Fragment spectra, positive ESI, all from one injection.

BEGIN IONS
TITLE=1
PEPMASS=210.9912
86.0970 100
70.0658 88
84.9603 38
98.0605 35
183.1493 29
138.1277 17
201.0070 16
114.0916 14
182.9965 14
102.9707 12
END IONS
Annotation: Precursor loses CO to 182.9965. Eluted at 46 s.

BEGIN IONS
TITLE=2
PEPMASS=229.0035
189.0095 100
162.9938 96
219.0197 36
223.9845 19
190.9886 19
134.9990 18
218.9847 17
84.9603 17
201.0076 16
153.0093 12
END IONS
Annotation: Likely calcium adduct ion: CaC10H7NO3+. Eluted at 50 s.

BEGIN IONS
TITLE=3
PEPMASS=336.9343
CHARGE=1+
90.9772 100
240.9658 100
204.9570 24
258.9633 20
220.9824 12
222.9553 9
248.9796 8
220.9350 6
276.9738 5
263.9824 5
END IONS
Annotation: Reads as inorganic or metal-containing ion. Eluted at 59 s.

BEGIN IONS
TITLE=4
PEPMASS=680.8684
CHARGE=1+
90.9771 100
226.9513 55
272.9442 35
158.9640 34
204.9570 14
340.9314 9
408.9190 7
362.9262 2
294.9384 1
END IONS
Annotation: Reads as inorganic or metal-containing ion. Eluted at 63 s.

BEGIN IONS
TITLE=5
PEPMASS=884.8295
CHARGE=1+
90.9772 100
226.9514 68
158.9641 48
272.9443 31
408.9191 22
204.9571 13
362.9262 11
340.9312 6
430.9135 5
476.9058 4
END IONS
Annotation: Likely salt cluster ion: C12H23O24S2PNa7K2+. Eluted at 69 s.

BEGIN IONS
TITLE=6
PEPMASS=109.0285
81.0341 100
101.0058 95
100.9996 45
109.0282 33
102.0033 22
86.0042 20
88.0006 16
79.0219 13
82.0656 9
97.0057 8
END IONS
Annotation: C6H5O2+; most likely C6H4O2 as [M+H]+. No structure assigned. Eluted at 74 s.

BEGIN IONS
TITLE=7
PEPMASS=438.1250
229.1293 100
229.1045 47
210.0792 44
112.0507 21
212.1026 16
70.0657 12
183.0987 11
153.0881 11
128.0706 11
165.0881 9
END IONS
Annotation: Fragments with one fitting formula: 128.0706 C6H10NO2+, 112.0507 C4H6N3O+, 70.0657 C4H8N+. Eluted at 75 s.

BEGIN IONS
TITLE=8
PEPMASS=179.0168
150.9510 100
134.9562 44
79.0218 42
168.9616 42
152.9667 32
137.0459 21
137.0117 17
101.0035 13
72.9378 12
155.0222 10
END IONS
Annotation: Reads as inorganic or metal-containing ion. Eluted at 86 s.

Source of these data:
Species named by the depositors: Streptomyces
MS platform: Q Exactive
Extract: methanol
Study: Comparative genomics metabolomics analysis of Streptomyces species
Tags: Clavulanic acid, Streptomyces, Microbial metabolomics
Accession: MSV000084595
